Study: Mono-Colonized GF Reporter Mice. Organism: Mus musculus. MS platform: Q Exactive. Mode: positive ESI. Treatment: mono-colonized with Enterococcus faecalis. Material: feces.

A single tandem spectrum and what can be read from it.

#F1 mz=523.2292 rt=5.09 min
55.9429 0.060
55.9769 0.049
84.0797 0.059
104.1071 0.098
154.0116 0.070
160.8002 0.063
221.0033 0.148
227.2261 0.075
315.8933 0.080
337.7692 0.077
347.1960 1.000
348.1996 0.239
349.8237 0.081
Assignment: Neutral losses: C6H8O6 to 347.1960. Low-mass fragments fit 104.1071 C5H14NO+. No confident formula. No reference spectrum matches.
